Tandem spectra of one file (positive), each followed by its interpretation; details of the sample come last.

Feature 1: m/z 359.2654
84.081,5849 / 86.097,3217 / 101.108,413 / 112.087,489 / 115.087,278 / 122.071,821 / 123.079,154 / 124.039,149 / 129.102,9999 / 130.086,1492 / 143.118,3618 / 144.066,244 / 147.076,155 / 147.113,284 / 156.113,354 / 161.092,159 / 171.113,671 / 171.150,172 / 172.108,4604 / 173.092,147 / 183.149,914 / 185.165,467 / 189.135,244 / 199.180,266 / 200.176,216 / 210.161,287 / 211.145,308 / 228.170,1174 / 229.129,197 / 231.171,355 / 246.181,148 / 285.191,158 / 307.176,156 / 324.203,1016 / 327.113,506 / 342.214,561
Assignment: Ion C17H35N4O4+, likely [M+H]+ of C17H34N4O4; structure open. Retention time: 112 s.
Chance of each structure for C17H34N4O4 [M+H]+: Lys-Val-Leu, CC(C)CC(NC(=O)C(NC(=O)C(N)CCCCN)C(C)C)C(=O)O: 13%; Lys-Val-Ile, CCC(C)C(NC(=O)C(NC(=O)C(N)CCCCN)C(C)C)C(=O)O: 11%; Val-Lys-Ile, CCC(C)C(NC(=O)C(CCCCN)NC(=O)C(N)C(C)C)C(=O)O: 6%; Ile-Lys-Val, CCC(C)C(N)C(=O)NC(CCCCN)C(=O)NC(C(=O)O)C(C)C: 4%; other: 66%
Peaks: m/z 84.081 C5H10N+; m/z 86.097 C5H12N+; m/z 101.108 C5H13N2+; m/z 112.087 C5H10N3+; m/z 122.071 C6H8N3+; m/z 129.102 C6H13N2O+; m/z 130.086 C6H12NO2+; m/z 143.118 C7H15N2O+; m/z 171.113 C8H15N2O2+ loss of C9H20N2O2; m/z 172.108 C7H14N3O2+ loss of C10H21NO2; m/z 183.149 C10H19N2O+ loss of C7H16N2O3; m/z 185.165 C10H21N2O+ loss of C7H14N2O3; m/z 228.170 C11H22N3O2+ loss of C6H13NO2

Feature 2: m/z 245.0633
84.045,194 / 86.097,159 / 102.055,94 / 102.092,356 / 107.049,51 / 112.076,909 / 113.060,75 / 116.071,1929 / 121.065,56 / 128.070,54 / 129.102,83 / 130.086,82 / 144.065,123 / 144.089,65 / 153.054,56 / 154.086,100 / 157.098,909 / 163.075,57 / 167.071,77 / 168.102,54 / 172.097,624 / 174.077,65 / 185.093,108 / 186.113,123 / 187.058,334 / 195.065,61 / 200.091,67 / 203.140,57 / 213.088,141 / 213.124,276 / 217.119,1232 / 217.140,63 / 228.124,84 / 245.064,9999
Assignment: Small ions: 84.045 C4H6NO+. Retention time: 116 s.

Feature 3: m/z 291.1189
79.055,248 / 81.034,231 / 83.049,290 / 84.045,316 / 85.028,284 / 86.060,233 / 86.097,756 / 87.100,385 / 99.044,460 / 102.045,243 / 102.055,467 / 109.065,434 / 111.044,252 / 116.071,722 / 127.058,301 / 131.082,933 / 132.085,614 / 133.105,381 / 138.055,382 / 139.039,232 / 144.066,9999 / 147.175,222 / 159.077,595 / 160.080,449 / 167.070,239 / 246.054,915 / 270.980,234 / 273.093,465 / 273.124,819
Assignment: Ranked ion formulas (unconfirmed): C11H19N2O7+ 0.69. Top candidate: [M+H]+ of C11H18N2O7. Under C11H19N2O7+: main product ions: 159.077 C6H11N2O3+, 144.066 C6H10NO3+, 116.071 C5H10NO2+, 109.065 C7H9O+, 102.055 C4H8NO2+, 99.044 C5H7O2+, 86.097 C5H12N+. Retention time: 127 s.

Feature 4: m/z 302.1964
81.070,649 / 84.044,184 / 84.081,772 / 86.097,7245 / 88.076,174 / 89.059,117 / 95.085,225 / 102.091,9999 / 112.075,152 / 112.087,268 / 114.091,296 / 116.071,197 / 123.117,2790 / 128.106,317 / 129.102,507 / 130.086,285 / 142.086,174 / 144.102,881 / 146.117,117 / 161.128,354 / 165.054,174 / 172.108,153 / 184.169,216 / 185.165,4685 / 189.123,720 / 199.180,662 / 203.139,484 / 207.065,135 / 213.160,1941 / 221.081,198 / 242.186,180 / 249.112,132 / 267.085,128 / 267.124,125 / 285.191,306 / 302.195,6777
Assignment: Best ion formula, uncertain: C15H28NO5+. Retention time: 128 s.
Chance of each structure for C15H27NO5 [M+H]+: CC1(C)CC(OC(=O)CCC(=O)O)CC(C)(C)N1CCO: 17%; CCON1C(C)(C)CC(OC(=O)CCC(=O)O)CC1(C)C: 5%; other: 78%
Peaks: m/z 81.070 C6H9+; m/z 84.081 C5H10N+; m/z 86.097 C5H12N+; m/z 102.091 C5H12NO+; m/z 123.117 C9H15+ loss of C6H13NO5; m/z 144.102 C7H14NO2+ loss of C8H14O3; m/z 302.195 precursor

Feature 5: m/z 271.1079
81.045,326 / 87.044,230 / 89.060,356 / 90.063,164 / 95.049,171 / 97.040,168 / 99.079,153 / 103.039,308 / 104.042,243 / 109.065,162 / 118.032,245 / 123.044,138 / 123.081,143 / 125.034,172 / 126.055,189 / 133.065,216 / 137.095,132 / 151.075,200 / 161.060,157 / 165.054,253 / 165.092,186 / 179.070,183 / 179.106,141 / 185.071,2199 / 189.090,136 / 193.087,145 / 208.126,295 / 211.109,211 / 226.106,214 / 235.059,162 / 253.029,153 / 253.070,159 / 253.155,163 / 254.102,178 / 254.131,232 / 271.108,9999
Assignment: Best ion formula, uncertain: C15H15N2O3+. Retention time: 133 s.
Peaks: m/z 81.045 C4H5N2+ loss of C11H10O3; m/z 87.044 C4H7O2+ loss of C11H8N2O; m/z 95.049 C6H7O+ loss of C9H8N2O2; m/z 97.040 C4H5N2O+ loss of C11H10O2; m/z 103.039 C4H7O3+ loss of C11H8N2; m/z 109.065 C7H9O+ loss of C8H6N2O2; m/z 123.044 C7H7O2+ loss of C8H8N2O; m/z 125.034 C5H5N2O2+ loss of C10H10O; m/z 126.055 C6H8NO2+ loss of C9H7NO; m/z 133.065 C9H9O+ loss of C6H6N2O2; m/z 151.075 C9H11O2+ loss of C6H4N2O; m/z 161.060 C10H9O2+ loss of C5H6N2O; m/z 165.054 C9H9O3+ loss of C6H6N2; m/z 179.070 C10H11O3+ loss of C5H4N2; m/z 185.071 C11H9N2O+ loss of C4H6O2; m/z 193.087 C11H13O3+ loss of C4H2N2; m/z 271.108 precursor

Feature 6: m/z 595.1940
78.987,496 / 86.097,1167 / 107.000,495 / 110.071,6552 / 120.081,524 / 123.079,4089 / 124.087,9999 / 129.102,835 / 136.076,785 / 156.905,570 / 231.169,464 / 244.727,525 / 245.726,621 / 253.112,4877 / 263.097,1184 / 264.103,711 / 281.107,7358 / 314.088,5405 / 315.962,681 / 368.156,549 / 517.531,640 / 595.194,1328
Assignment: Small ions: 136.076 C8H10NO+, 129.102 C6H13N2O+, 124.087 C6H10N3+, 120.081 C8H10N+, 110.071 C5H8N3+, 86.097 C5H12N+. Retention time: 137 s.

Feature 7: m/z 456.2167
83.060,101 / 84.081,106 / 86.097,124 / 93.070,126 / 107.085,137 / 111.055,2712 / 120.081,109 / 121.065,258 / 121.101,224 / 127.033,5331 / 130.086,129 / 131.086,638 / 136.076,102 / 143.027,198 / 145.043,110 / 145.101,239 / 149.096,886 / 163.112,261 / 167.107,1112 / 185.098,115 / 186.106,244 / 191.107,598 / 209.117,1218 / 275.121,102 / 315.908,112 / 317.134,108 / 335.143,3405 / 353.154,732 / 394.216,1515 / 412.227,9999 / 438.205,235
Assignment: Neutral losses: CO2 to 412.227. Ranked ion formulas (unconfirmed): C21H34N3O6S+ 0.80. Top candidate: [M+H]+ of C21H33N3O6S. Under C21H34N3O6S+: fragments: 412.227 C20H34N3O4S+, 394.216 C20H32N3O3S+, 353.154 C17H25N2O4S+, 335.143 C17H23N2O3S+, 209.117 C12H17O3+, 191.107 C12H15O2+, 167.107 C10H15O2+, 149.096 C10H13O+, 127.033 C5H7N2S+, 111.055 C5H7N2O+. Retention time: 146 s.

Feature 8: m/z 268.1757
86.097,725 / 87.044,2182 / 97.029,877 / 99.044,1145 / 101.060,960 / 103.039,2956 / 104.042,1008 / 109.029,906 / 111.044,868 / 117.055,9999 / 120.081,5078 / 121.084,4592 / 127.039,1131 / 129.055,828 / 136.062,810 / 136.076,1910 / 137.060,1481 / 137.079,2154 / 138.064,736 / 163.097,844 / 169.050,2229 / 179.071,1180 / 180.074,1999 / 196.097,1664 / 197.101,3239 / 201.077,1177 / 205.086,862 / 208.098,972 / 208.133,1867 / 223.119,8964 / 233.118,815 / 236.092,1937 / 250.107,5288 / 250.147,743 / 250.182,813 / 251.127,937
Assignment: Best ion formula, uncertain: C11H26NO6+. This spectrum alone may not be enough to confirm it. Retention time: 154 s.
Peaks: m/z 87.044 C4H7O2+ loss of C7H19NO4; m/z 97.029 C5H5O2+ loss of C6H21NO4; m/z 99.044 C5H7O2+ loss of C6H19NO4; m/z 101.060 C5H9O2+ loss of C6H17NO4; m/z 103.039 C4H7O3+ loss of C7H19NO3; m/z 109.029 C6H5O2+ loss of C5H21NO4; m/z 111.044 C6H7O2+ loss of C5H19NO4; m/z 117.055 C5H9O3+ loss of C6H17NO3; m/z 127.039 C6H7O3+ loss of C5H19NO3; m/z 129.055 C6H9O3+ loss of C5H17NO3; m/z 137.060 C8H9O2+ loss of C3H17NO4; m/z 163.097 C7H15O4+ loss of C4H11NO2; m/z 223.119 C9H19O6+ loss of C2H7N

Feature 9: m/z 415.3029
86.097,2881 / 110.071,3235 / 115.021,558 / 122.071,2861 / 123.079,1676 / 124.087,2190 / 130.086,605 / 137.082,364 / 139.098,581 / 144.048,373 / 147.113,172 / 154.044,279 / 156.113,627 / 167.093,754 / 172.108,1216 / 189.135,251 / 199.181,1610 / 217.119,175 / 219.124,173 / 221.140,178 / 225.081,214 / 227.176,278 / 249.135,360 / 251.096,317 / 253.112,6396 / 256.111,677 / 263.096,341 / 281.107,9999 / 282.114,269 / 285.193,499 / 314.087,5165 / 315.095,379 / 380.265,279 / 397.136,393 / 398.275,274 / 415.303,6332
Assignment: Ion C19H39N6O4+, likely [M+H]+ of C19H38N6O4; structure open. Retention time: 159 s.

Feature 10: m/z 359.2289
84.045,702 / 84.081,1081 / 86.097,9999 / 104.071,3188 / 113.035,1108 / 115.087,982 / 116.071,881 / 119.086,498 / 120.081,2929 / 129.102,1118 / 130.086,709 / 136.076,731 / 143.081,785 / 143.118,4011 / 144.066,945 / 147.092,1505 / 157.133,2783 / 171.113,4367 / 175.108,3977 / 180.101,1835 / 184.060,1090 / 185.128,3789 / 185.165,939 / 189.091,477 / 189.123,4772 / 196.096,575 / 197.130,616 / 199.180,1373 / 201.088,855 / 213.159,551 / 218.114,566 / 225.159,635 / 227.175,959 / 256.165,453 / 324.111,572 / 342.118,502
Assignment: Ion C16H31N4O5+, likely [M+H]+ of C16H30N4O5; structure open. Retention time: 160 s.
Peaks: m/z 84.045 C4H6NO+; m/z 84.081 C5H10N+; m/z 86.097 C5H12N+; m/z 104.071 C4H10NO2+; m/z 113.035 C4H5N2O2+; m/z 115.087 C5H11N2O+; m/z 116.071 C5H10NO2+; m/z 119.086 C9H11+; m/z 120.081 C8H10N+; m/z 129.102 C6H13N2O+; m/z 130.086 C6H12NO2+; m/z 136.076 C8H10NO+; m/z 143.081 C6H11N2O2+; m/z 143.118 C7H15N2O+; m/z 144.066 C6H10NO3+; m/z 147.092 C9H11N2+; m/z 157.133 C8H17N2O+; m/z 171.113 C8H15N2O2+ loss of C8H16N2O3; m/z 175.108 C7H15N2O3+ loss of C9H16N2O2; m/z 180.101 C10H14NO2+ loss of C6H17N3O3; m/z 184.060 C8H10NO4+ loss of C8H21N3O; m/z 185.128 C9H17N2O2+ loss of C7H14N2O3; m/z 185.165 C10H21N2O+ loss of C6H10N2O4; m/z 189.091 C12H13O2+ loss of C4H18N4O3; m/z 189.123 C8H17N2O3+ loss of C8H14N2O2; m/z 199.180 C11H23N2O+ loss of C5H8N2O4; m/z 201.088 C8H13N2O4+ loss of C8H18N2O; m/z 213.159 C11H21N2O2+ loss of C5H10N2O3; m/z 218.114 C8H16N3O4+ loss of C8H15NO; m/z 227.175 C12H23N2O2+ loss of C4H8N2O3; m/z 256.165 C12H22N3O3+ loss of C4H9NO2

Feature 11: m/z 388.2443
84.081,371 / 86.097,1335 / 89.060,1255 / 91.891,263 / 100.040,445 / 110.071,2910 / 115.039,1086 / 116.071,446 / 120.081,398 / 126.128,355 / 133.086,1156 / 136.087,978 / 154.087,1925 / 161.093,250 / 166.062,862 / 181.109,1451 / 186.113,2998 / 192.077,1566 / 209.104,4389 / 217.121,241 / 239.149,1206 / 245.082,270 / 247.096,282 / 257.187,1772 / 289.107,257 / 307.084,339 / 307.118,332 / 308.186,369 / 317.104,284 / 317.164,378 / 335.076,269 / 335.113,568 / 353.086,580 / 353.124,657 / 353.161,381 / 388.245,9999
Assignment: Best ion formula, uncertain: C18H34N3O6+. This scan alone may not settle the call. Retention time: 161 s.
Peaks: m/z 84.081 C5H10N+; m/z 86.097 C5H12N+; m/z 89.060 C4H9O2+; m/z 100.040 C4H6NO2+; m/z 110.071 C5H8N3+; m/z 115.039 C5H7O3+; m/z 116.071 C5H10NO2+; m/z 120.081 C8H10N+; m/z 126.128 C8H16N+; m/z 136.087 C7H10N3+; m/z 154.087 C8H12NO2+; m/z 161.093 C6H13N2O3+; m/z 166.062 C7H8N3O2+; m/z 186.113 C9H16NO3+; m/z 192.077 C9H10N3O2+ loss of C9H24O4; m/z 239.149 C10H23O6+ loss of C8H11N3; m/z 257.187 C13H25N2O3+ loss of C5H9NO3; m/z 308.186 C17H26NO4+ loss of CH8N2O2; m/z 388.245 precursor

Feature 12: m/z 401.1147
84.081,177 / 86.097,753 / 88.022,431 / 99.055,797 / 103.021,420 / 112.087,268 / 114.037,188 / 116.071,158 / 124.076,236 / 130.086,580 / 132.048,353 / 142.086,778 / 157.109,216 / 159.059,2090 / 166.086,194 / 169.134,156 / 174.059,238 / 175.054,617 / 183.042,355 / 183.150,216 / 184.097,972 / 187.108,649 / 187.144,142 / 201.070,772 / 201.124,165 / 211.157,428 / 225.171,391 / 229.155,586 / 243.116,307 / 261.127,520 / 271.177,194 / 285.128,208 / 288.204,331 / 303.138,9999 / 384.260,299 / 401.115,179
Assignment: Tentatively S-acetylphosphopantotheine, CC(=O)SCCNC(=O)CCNC(=O)C(O)C(C)(C)COP(=O)(O)O (C13H25N2O8PS, [M+H]+). Class: Carboxylic acids and derivatives. Retention time: 172 s.
Chance of each structure for C13H25N2O8PS [M+H]+: S-acetylphosphopantotheine, CC(=O)SCCNC(=O)CCNC(=O)C(O)C(C)(C)COP(=O)(O)O: 68%; other: 32%
Peaks: m/z 86.097 C5H12N+; m/z 88.022 C3H6NS+; m/z 99.055 C4H7N2O+; m/z 103.021 C4H7OS+; m/z 130.086 C6H12NO2+; m/z 142.086 C7H12NO2+; m/z 159.059 C6H11N2OS+; m/z 175.054 C6H11N2O2S+; m/z 184.097 C9H14NO3+; m/z 187.108 C8H15N2O3+; m/z 201.070 C8H13N2O2S+; m/z 229.155 C11H21N2O3+ loss of C2H5O5PS; m/z 261.127 C11H21N2O3S+ loss of C2H5O5P; m/z 303.138 C13H23N2O4S+ loss of H3PO4; m/z 401.115 precursor

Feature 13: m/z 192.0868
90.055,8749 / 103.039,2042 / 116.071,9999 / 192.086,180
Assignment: Ion C7H14NO5+, likely [M+H]+ of C7H13NO5; structure open. Retention time: 177 s.
Peaks: m/z 90.055 C3H8NO2+ loss of C4H6O3; m/z 103.039 C4H7O3+ loss of C3H7NO2; m/z 116.071 C5H10NO2+ loss of C2H4O3; m/z 192.086 precursor

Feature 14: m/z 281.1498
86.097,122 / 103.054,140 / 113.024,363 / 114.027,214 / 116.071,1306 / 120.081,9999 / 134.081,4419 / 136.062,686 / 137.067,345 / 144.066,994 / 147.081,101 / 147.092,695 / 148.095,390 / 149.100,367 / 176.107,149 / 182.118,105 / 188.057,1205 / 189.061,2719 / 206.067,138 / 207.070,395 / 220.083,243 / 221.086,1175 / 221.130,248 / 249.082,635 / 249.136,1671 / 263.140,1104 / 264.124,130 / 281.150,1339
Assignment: Best ion formula, uncertain: C14H21N2O4+. Retention time: 179 s.
Peaks: m/z 116.071 C5H10NO2+ loss of C9H11NO2; m/z 120.081 C8H10N+ loss of C6H11NO4; m/z 134.081 C5H12NO3+ loss of C9H9NO; m/z 144.066 C6H10NO3+ loss of C8H11NO; m/z 147.092 C9H11N2+ loss of C5H10O4; m/z 263.140 C14H19N2O3+ loss of H2O; m/z 281.150 precursor

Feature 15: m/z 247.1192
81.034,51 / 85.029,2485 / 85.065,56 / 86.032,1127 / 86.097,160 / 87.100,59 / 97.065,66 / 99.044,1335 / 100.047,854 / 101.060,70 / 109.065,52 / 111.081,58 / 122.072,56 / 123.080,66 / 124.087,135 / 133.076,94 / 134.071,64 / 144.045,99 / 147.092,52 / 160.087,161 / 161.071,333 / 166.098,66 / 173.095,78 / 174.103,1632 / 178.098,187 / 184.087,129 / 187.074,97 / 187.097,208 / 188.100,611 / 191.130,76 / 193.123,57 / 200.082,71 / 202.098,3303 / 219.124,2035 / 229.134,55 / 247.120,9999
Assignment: Neutral losses: CO to 219.124, CH3NO to 202.098. Ranked ion formulas (unconfirmed): C12H15N4O2+ 0.54. Under C12H15N4O2+: assigned ions: 219.124 C11H15N4O+, 202.098 C11H12N3O+, 178.098 C9H12N3O+, 174.103 C10H12N3+, 161.071 C9H9N2O+, 160.087 C9H10N3+, 124.087 C6H10N3+, 99.044 C5H7O2+, 85.029 C4H5O2+. Retention time: 181 s.

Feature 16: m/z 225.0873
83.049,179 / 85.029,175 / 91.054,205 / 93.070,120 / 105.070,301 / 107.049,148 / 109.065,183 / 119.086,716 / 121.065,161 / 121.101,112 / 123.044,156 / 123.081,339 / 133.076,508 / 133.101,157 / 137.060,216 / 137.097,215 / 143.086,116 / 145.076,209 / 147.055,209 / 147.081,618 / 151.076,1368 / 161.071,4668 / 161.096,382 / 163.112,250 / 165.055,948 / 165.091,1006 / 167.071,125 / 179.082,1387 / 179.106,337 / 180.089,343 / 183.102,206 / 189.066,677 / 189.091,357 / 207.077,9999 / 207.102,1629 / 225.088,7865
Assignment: Ion C10H13N2O4+, likely [M+H]+ of C10H12N2O4; structure open. This scan alone may not settle the call. Retention time: 182 s.
Peaks: m/z 119.086 C9H11+ loss of CH2N2O4; m/z 133.076 C8H9N2+ loss of C2H4O4; m/z 151.076 C9H11O2+ loss of CH2N2O2; m/z 161.071 C9H9N2O+ loss of CH2O2 + H2O; m/z 165.055 C9H9O3+ loss of CH4N2O; m/z 179.082 C9H11N2O2+ loss of CH2O2; m/z 189.066 C10H9N2O2+ loss of 2 H2O; m/z 207.077 C10H11N2O3+ loss of H2O; m/z 225.088 precursor

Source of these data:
Species: Pseudo-nitzschia cuspidata
Mass spectrometer: Q Exactive
Run details: method: Q Exactive; treatment: jasmonic acid
Data set: 220420 PcuspJA EnvMetabOrbi
Repository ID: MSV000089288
